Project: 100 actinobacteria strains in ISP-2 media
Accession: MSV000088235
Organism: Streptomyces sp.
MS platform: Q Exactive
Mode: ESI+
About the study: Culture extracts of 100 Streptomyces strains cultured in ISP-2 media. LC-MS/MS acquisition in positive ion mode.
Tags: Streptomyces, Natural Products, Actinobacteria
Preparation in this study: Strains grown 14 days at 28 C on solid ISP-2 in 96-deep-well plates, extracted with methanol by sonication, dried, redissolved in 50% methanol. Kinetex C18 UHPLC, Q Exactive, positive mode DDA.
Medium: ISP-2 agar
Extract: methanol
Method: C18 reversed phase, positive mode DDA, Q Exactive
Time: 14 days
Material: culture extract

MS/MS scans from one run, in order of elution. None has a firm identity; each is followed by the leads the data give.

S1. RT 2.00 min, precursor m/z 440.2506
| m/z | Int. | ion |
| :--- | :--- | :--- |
| 110.0713 | 6 | C5H8N3+ |
| 120.0806 | 6 | C8H10N+ |
| 128.0705 | 100 | C6H10NO2+ |
| 129.0738 | 5 |  |
| 129.1021 | 44 | C6H13N2O+ |
| 130.0498 | 3 |  |
| 136.0754 | 3 |  |
| 144.0442 | 3 |  |
| 147.1126 | 3 |  |
| 156.0768 | 3 |  |
| 157.0971 | 28 | C7H13N2O2+ |
| 167.0816 | 5 | C8H11N2O2+ |
| 169.0969 | 7 | C8H13N2O2+ |
| 183.1127 | 3 |  |
| 183.1491 | 3 |  |
| 185.0918 | 12 | C8H13N2O3+ |
| 211.1072 | 3 |  |
| 211.1439 | 23 | C11H19N2O2+ |
| 214.1184 | 44 | C9H16N3O3+ |
| 229.1546 | 4 | C11H21N2O3+ |
| 238.1549 | 7 | C12H20N3O2+ |
| 240.1705 | 10 | C12H22N3O2+ |
| 244.1290 | 4 |  |
| 256.1651 | 11 | C12H22N3O3+ |
| 266.1495 | 3 |  |
| 267.1815 | 5 |  |
| 268.1653 | 18 | C13H22N3O3+ |
| 285.1919 | 57 | C13H25N4O3+ |
| 286.1944 | 3 |  |
| 308.1603 | 3 |  |
| 313.1867 | 58 | C14H25N4O4+ |
| 314.1907 | 5 |  |
| 325.1865 | 3 |  |
| 360.1927 | 3 |  |
| 394.2448 | 14 | C19H32N5O4+ loss of CH2O2 |
| 422.2404 | 10 | C20H32N5O5+ loss of H2O |
Interpretation: Ion formula probably C20H34N5O6+.

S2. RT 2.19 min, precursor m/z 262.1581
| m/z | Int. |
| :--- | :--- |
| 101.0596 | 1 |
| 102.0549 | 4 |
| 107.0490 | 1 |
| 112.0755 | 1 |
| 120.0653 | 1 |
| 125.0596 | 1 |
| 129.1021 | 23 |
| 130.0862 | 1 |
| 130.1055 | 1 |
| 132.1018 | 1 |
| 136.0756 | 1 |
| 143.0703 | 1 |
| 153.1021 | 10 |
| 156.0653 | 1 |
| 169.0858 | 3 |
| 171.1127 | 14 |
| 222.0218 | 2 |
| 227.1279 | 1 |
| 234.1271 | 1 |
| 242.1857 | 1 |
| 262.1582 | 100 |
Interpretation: By mass alone: 102.0549 C4H8NO2+. Tentative formulas, best first: C11H24N3O2S+ (70% of fragment height).

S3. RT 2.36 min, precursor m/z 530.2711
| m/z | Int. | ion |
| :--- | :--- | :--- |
| 110.0713 | 3 | C5H8N3+ |
| 112.0867 | 3 | C5H10N3+ |
| 120.0806 | 2 |  |
| 128.0706 | 6 | C6H10NO2+ |
| 129.1022 | 9 | C6H13N2O+ |
| 133.0607 | 5 | C4H9N2O3+ |
| 171.1127 | 10 | C8H15N2O2+ |
| 190.0819 | 8 | C6H12N3O4+ |
| 195.1128 | 3 | C10H15N2O2+ |
| 199.1803 | 14 | C11H23N2O+ |
| 200.1840 | 3 |  |
| 205.0972 | 2 | C11H13N2O2+ |
| 209.0921 | 2 | C10H13N2O3+ |
| 217.1181 | 3 | C9H17N2O4+ |
| 226.1187 | 3 | C10H16N3O3+ |
| 227.1754 | 24 | C12H23N2O2+ |
| 228.1343 | 3 | C10H18N3O3+ |
| 228.1792 | 5 |  |
| 229.1549 | 5 | C11H21N2O3+ |
| 230.1134 | 4 | C9H16N3O4+ |
| 240.1453 | 12 |  |
| 241.1545 | 3 | C12H21N2O3+ |
| 245.1131 | 7 | C10H17N2O5+ |
| 251.1138 | 3 | C11H15N4O3+ |
| 263.1390 | 25 | C14H19N2O3+ |
| 268.1404 | 58 | C11H18N5O3+ |
| 269.1438 | 4 |  |
| 302.1499 | 30 | C16H20N3O3+ |
| 303.1660 | 11 | C12H23N4O5+ |
| 304.1684 | 3 |  |
| 307.2015 | 4 | C17H27N2O3+ |
| 367.1861 | 2 |  |
| 383.2037 | 13 | C16H27N6O5+ |
| 385.1979 | 3 | C19H25N6O3+ |
| 403.2069 | 6 | C19H27N6O4+ |
| 530.2717 | 100 | C25H36N7O6+ (precursor) |
Interpretation: C25H36N7O6+; most likely C25H35N7O6 as [M+H]+. No structure assigned.
Candidates for C25H35N7O6 [M+H]+, with the chance of each: N=C(N)NCCCC(NC(=O)C1CCC(=O)N1)C(=O)N1CCCC1C(=O)NC(Cc1ccccc1)C(=O)O (in silico) (0.18) | other (0.82)

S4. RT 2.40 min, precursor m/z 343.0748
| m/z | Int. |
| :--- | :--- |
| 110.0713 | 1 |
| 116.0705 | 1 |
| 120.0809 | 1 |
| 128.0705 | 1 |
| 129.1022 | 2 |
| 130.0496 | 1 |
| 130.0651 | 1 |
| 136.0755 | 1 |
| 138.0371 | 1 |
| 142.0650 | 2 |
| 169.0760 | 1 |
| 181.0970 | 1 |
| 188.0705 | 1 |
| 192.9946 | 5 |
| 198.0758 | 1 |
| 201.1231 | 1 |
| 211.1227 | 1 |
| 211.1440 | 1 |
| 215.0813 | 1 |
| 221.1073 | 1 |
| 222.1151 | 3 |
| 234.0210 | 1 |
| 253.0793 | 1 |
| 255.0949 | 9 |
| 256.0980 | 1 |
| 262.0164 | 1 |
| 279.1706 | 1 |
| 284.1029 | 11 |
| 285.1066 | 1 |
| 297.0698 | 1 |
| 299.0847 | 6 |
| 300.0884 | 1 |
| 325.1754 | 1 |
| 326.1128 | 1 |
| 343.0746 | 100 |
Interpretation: Neutral losses: CO2 to 299.0847. By mass alone: 142.0650 C10H8N+, 130.0651 C9H8N+, 120.0809 C8H10N+, 116.0705 C5H10NO2+.

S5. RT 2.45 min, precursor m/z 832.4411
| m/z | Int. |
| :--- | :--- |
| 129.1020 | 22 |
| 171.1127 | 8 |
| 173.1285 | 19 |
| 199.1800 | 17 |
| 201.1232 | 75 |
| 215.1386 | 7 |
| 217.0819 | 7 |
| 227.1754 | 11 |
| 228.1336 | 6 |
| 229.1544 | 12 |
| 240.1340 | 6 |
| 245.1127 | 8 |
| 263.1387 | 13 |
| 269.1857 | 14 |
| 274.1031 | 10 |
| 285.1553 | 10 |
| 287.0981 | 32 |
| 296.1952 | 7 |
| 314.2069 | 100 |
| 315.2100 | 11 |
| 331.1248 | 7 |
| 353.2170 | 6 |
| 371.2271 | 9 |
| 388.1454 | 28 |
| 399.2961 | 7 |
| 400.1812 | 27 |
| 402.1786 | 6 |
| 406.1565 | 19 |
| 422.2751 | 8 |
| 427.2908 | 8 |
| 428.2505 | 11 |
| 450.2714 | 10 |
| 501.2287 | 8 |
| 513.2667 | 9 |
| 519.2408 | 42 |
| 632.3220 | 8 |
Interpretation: Unassigned.

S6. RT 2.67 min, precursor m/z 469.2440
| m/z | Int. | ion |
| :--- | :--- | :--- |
| 110.0713 | 4 |  |
| 116.0705 | 3 |  |
| 120.0807 | 10 | C8H10N+ |
| 128.0705 | 100 | C6H10NO2+ |
| 129.0658 | 10 | C5H9N2O2+ |
| 129.0735 | 4 |  |
| 129.1022 | 12 | C6H13N2O+ |
| 132.0807 | 8 | C9H10N+ |
| 141.1022 | 4 | C7H13N2O+ |
| 162.0913 | 7 | C10H12NO+ |
| 166.0863 | 8 | C9H12NO2+ |
| 172.1121 | 6 | C12H14N+ |
| 180.1019 | 3 |  |
| 187.0865 | 11 | C11H11N2O+ |
| 190.0312 | 4 |  |
| 197.1283 | 9 | C10H17N2O2+ |
| 208.0966 | 5 | C11H14NO3+ |
| 215.1390 | 6 | C10H19N2O3+ |
| 217.0973 | 4 | C12H13N2O2+ |
| 217.1335 | 33 | C13H17N2O+ |
| 225.1233 | 65 | C11H17N2O3+ |
| 226.1271 | 4 |  |
| 229.1546 | 5 | C11H21N2O3+ |
| 236.0368 | 10 |  |
| 245.1284 | 25 | C14H17N2O2+ |
| 260.1393 | 26 | C14H18N3O2+ |
| 261.1427 | 3 |  |
| 288.1340 | 13 | C15H18N3O3+ |
| 294.1811 | 27 | C15H24N3O3+ |
| 302.1496 | 3 |  |
| 322.1763 | 3 |  |
| 328.1937 | 4 |  |
| 351.1335 | 3 |  |
| 372.1916 | 6 | C20H26N3O4+ loss of C5H7NO |
| 441.2494 | 10 | C24H33N4O4+ loss of CO |
| 469.2443 | 63 | C25H33N4O5+ (precursor) |
Interpretation: C25H33N4O5+; most likely C25H32N4O5 as [M+H]+. No structure assigned.

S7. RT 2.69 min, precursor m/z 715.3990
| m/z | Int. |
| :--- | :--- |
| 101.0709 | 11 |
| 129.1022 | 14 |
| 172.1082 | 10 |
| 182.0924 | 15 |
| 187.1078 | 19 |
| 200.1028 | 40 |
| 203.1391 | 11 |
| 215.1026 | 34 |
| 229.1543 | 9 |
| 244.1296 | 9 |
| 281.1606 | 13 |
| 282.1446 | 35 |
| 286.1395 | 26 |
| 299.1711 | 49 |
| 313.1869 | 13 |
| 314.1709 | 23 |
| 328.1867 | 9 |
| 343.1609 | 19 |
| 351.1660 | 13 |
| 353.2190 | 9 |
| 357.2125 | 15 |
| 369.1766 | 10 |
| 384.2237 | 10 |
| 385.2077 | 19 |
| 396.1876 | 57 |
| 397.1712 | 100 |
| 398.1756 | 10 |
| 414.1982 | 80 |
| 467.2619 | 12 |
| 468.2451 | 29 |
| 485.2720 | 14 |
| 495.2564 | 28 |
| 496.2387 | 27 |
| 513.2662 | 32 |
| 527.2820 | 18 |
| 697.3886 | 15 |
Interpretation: Neutral losses: H2O to 697.3886. By mass alone: 101.0709 C4H9N2O+.

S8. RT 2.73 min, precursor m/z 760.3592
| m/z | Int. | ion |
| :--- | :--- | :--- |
| 110.0712 | 8 | C5H8N3+ |
| 120.0808 | 11 | C8H10N+ |
| 128.0704 | 12 | C6H10NO2+ |
| 129.1019 | 20 | C6H13N2O+ |
| 159.0915 | 53 | C10H11N2+ |
| 183.1491 | 24 | C10H19N2O+ |
| 199.1075 | 7 | C9H15N2O3+ |
| 211.1437 | 24 | C11H19N2O2+ |
| 226.1185 | 7 | C10H16N3O3+ |
| 227.1029 | 22 |  |
| 229.1547 | 27 | C11H21N2O3+ |
| 243.1086 | 8 |  |
| 244.1291 | 9 | C10H18N3O4+ |
| 245.1132 | 9 |  |
| 245.1284 | 7 | C14H17N2O2+ |
| 256.1443 | 13 | C15H18N3O+ |
| 263.1389 | 15 | C14H19N2O3+ |
| 284.1389 | 27 | C16H18N3O2+ |
| 292.1293 | 7 |  |
| 297.1555 | 10 |  |
| 341.1601 | 23 |  |
| 346.1606 | 37 |  |
| 390.1759 | 8 |  |
| 397.1832 | 16 |  |
| 397.2227 | 33 |  |
| 410.1802 | 8 |  |
| 428.1925 | 9 |  |
| 454.2438 | 17 |  |
| 468.2199 | 15 |  |
| 523.2679 | 7 |  |
| 541.2745 | 8 |  |
| 550.2253 | 7 |  |
| 615.2885 | 22 |  |
| 647.2771 | 37 | C28H39N8O10+ |
| 743.3328 | 12 | C34H47N8O11+ loss of NH3 |
| 760.3670 | 100 | C34H50N9O11+ (precursor) |
Interpretation: C34H50N9O11+; most likely C34H49N9O11 as [M+H]+. No structure assigned. Likely class: Polypeptides. A better scan would help confirm this.

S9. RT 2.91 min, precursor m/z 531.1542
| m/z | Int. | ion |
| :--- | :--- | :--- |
| 108.0420 | 6 |  |
| 116.0706 | 9 |  |
| 120.0807 | 7 | C8H10N+ |
| 128.0706 | 7 | C6H10NO2+ |
| 129.1022 | 21 |  |
| 152.0318 | 18 |  |
| 159.0915 | 11 | C10H11N2+ |
| 184.0037 | 12 |  |
| 186.0196 | 14 |  |
| 199.1806 | 7 |  |
| 205.0972 | 6 |  |
| 207.0761 | 7 | C10H11N2O3+ |
| 212.0350 | 37 |  |
| 213.1231 | 8 |  |
| 225.0304 | 31 |  |
| 229.1183 | 5 |  |
| 229.1545 | 10 |  |
| 230.0485 | 5 |  |
| 239.0825 | 5 | C14H11N2O2+ |
| 245.1279 | 5 |  |
| 257.0023 | 7 |  |
| 259.0753 | 100 | C18H11O2+ |
| 260.0785 | 8 |  |
| 263.1387 | 8 |  |
| 277.0859 | 13 | C18H13O3+ |
| 282.0911 | 7 | C20H12NO+ |
| 285.0636 | 5 |  |
| 300.1022 | 9 | C20H14NO2+ |
| 303.0657 | 14 | C19H11O4+ |
| 326.0804 | 6 | C21H12NO3+ |
| 368.1254 | 16 |  |
| 402.1138 | 28 | C27H16NO3+ |
| 443.1387 | 34 | C29H19N2O3+ loss of C3H4O3 |
| 487.1656 | 11 | C31H23N2O4+ loss of CO2 |
| 489.1447 | 10 | C30H21N2O5+ loss of C2H2O |
| 531.1550 | 60 | C32H23N2O6+ (precursor) |
Interpretation: Ion formula probably C32H23N2O6+. A better scan would help confirm this.

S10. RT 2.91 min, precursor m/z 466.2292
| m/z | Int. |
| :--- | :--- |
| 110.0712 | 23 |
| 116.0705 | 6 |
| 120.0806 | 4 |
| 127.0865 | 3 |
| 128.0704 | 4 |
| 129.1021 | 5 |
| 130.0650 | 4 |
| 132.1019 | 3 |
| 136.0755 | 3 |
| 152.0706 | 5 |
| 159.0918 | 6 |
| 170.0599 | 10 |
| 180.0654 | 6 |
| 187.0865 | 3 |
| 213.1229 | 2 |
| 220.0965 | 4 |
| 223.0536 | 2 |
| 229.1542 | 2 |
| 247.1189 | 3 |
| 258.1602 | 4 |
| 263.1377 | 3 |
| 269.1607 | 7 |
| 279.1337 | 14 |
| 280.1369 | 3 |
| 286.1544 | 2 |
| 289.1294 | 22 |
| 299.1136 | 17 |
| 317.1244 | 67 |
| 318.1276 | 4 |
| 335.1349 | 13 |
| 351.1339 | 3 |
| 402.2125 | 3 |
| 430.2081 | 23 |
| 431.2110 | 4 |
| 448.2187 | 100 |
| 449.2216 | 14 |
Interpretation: Neutral losses: H2O to 448.2187, 2 H2O to 430.2081. Tentative formulas, best first: C21H32N5O7+ (92% of fragment height). Top candidate: [M+H]+ of C21H31N5O7. Assuming C21H32N5O7+: peaks explained: 448.2187 C21H30N5O6+, 430.2081 C21H28N5O5+, 335.1349 C15H19N4O5+, 317.1244 C15H17N4O4+, 299.1136 C14H19O7+, 279.1337 C14H19N2O4+, 220.0965 C12H14NO3+, 180.0654 C9H10NO3+, 170.0599 C11H8NO+, 159.0918 C10H11N2+, 152.0706 C8H10NO2+, 130.0650 C9H8N+, 129.1021 C6H13N2O+, 128.0704 C6H10NO2+, 116.0705 C5H10NO2+, 110.0712 C5H8N3+.

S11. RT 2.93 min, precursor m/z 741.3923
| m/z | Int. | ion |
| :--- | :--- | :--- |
| 120.0807 | 6 | C8H10N+ |
| 127.0865 | 4 |  |
| 155.0814 | 15 | C7H11N2O2+ |
| 183.1491 | 15 | C10H19N2O+ |
| 211.1439 | 7 | C11H19N2O2+ |
| 213.0868 | 6 | C9H13N2O4+ |
| 217.1335 | 12 | C13H17N2O+ |
| 230.1134 | 100 | C9H16N3O4+ |
| 231.1171 | 4 |  |
| 240.1705 | 6 | C12H22N3O2+ |
| 245.1282 | 9 | C14H17N2O2+ |
| 252.1340 | 7 | C12H18N3O3+ |
| 268.1653 | 5 | C13H22N3O3+ |
| 285.1960 | 4 |  |
| 302.1497 | 7 | C16H20N3O3+ |
| 337.2231 | 41 |  |
| 358.2122 | 5 | C20H28N3O3+ |
| 365.2181 | 49 |  |
| 366.2215 | 5 |  |
| 371.2076 | 4 |  |
| 387.2386 | 4 |  |
| 399.2024 | 4 |  |
| 425.2178 | 4 |  |
| 439.2704 | 4 |  |
| 440.2490 | 4 |  |
| 467.2648 | 9 |  |
| 484.2916 | 75 |  |
| 485.2948 | 11 |  |
| 494.2760 | 5 |  |
| 497.2714 | 4 |  |
| 512.2863 | 66 |  |
| 513.2896 | 11 |  |
| 577.2980 | 4 | C27H41N6O8+ |
| 594.3244 | 17 | C27H44N7O8+ |
| 724.3658 | 11 | C36H50N7O9+ loss of NH3 |
| 741.3926 | 60 | C36H53N8O9+ (precursor) |
Interpretation: Tentatively CCC(C)C(NC(=O)C1CCCN1C(=O)CNC(=O)C1CCCN1C(=O)C(N)Cc1ccccc1)C(=O)N1CCCC1C(=O)NC(CC(N)=O)C(=O)O or a related isomer (C36H52N8O9, [M+H]+).
Candidates for C36H52N8O9 [M+H]+, with the chance of each: CCC(C)C(NC(=O)C1CCCN1C(=O)CNC(=O)C1CCCN1C(=O)C(N)Cc1ccccc1)C(=O)N1CCCC1C(=O)NC(CC(N)=O)C(=O)O (0.55) | CC(C)CC(NC(=O)C1CCCN1C(=O)CNC(=O)C1CCCN1C(=O)C(N)Cc1ccccc1)C(=O)N1CCCC1C(=O)NC(CC(N)=O)C(=O)O (in silico) (0.03) | other (0.42)

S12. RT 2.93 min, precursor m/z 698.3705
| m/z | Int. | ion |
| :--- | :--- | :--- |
| 129.1023 | 4 |  |
| 143.1179 | 3 |  |
| 157.0972 | 4 | C7H13N2O2+ |
| 183.1491 | 3 |  |
| 185.0919 | 14 | C8H13N2O3+ |
| 203.0660 | 2 |  |
| 213.0869 | 26 | C9H13N2O4+ |
| 229.1546 | 100 | C11H21N2O3+ |
| 230.1128 | 4 |  |
| 230.1582 | 7 |  |
| 258.1449 | 3 |  |
| 268.1656 | 2 |  |
| 270.1811 | 4 |  |
| 272.1240 | 2 |  |
| 282.1078 | 6 | C12H16N3O5+ |
| 298.1759 | 15 |  |
| 300.1189 | 56 |  |
| 301.1224 | 4 |  |
| 316.1865 | 33 |  |
| 317.1898 | 3 |  |
| 339.1298 | 2 |  |
| 351.1658 | 5 |  |
| 357.1401 | 4 |  |
| 367.1617 | 2 |  |
| 379.1606 | 3 |  |
| 397.1725 | 3 |  |
| 424.2187 | 3 |  |
| 441.1976 | 3 |  |
| 442.2293 | 21 |  |
| 443.2334 | 2 |  |
| 452.2130 | 4 |  |
| 470.2242 | 11 | C20H32N5O8+ |
| 510.2553 | 19 | C23H36N5O8+ |
| 511.2590 | 3 |  |
| 528.2659 | 43 | C23H38N5O9+ |
| 529.2693 | 7 |  |
Interpretation: Ion formula probably C31H52N7O11+.

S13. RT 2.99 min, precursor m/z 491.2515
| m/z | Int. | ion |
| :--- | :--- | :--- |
| 110.0713 | 2 |  |
| 116.0706 | 3 |  |
| 120.0807 | 3 |  |
| 128.0705 | 2 |  |
| 129.1021 | 3 |  |
| 130.0651 | 2 |  |
| 136.0757 | 2 |  |
| 159.0915 | 2 |  |
| 166.0862 | 3 |  |
| 170.0599 | 1 |  |
| 173.0922 | 6 | C7H13N2O3+ |
| 181.0238 | 1 |  |
| 183.1123 | 2 |  |
| 183.1489 | 2 |  |
| 185.0920 | 2 |  |
| 189.0329 | 1 |  |
| 197.0921 | 2 |  |
| 197.1283 | 2 |  |
| 201.1236 | 4 |  |
| 203.0813 | 1 |  |
| 211.1439 | 1 |  |
| 213.0868 | 5 | C9H13N2O4+ |
| 215.1388 | 2 |  |
| 217.1333 | 2 |  |
| 229.1181 | 3 |  |
| 229.1546 | 15 | C11H21N2O3+ |
| 261.1231 | 2 |  |
| 263.1389 | 100 | C14H19N2O3+ |
| 264.1425 | 12 |  |
| 286.1763 | 1 |  |
| 301.0638 | 1 |  |
| 326.1708 | 2 |  |
| 374.1494 | 1 |  |
| 378.1656 | 5 | C18H24N3O6+ |
| 386.1494 | 2 |  |
| 447.2711 | 2 |  |
Interpretation: Tentatively CCC(C)C(NC(=O)C(N)CC(=O)O)C(=O)N1CCCC1C(=O)NC(Cc1ccccc1)C(=O)O or a related isomer (C24H34N4O7, [M+H]+).
Candidates for C24H34N4O7 [M+H]+, with the chance of each: CCC(C)C(NC(=O)C(N)CC(=O)O)C(=O)N1CCCC1C(=O)NC(Cc1ccccc1)C(=O)O (0.22) | CC(C)C(NC(=O)C(N)CCC(=O)O)C(=O)N1CCCC1C(=O)NC(Cc1ccccc1)C(=O)O (in silico) (0.04) | CC(C)CC(NC(=O)C(N)CC(=O)O)C(=O)N1CCCC1C(=O)NC(Cc1ccccc1)C(=O)O (in silico) (0.04) | other (0.70)

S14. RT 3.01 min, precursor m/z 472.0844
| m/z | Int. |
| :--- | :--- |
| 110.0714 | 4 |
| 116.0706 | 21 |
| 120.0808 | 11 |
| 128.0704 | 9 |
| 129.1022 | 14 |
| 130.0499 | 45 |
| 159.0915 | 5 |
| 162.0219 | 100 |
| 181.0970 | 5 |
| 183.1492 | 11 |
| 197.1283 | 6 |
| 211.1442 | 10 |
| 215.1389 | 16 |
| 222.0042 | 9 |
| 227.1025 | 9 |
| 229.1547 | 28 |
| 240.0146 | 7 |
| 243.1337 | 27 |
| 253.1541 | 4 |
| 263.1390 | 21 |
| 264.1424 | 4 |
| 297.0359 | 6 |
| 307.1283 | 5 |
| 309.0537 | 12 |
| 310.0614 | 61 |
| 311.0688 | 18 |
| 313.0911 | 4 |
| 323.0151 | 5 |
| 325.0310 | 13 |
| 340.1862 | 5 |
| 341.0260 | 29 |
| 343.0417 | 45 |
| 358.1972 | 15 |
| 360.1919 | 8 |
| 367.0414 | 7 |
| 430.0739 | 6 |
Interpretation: Neutral losses: C5H7NO3 to 343.0417. By mass alone: 159.0915 C10H11N2+, 130.0499 C5H8NO3+, 120.0808 C8H10N+, 116.0706 C5H10NO2+. Tentative formulas, best first: C18H22N3O8S2+ (96% of fragment height).

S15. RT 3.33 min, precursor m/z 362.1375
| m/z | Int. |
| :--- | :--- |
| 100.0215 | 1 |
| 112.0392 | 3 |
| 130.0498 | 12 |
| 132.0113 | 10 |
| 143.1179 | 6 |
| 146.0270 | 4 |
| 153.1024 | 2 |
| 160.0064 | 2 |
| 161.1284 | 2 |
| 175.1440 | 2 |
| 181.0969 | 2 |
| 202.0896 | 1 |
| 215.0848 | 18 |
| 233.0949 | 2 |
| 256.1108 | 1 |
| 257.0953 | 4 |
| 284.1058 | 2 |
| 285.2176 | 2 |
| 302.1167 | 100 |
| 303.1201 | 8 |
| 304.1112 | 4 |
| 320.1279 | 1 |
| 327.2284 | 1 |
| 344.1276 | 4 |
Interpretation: Neutral losses: C2H4O2 to 302.1167. By mass alone: 130.0498 C5H8NO3+. Tentative formulas, best first: C14H24N3O6S+ (87% of fragment height).
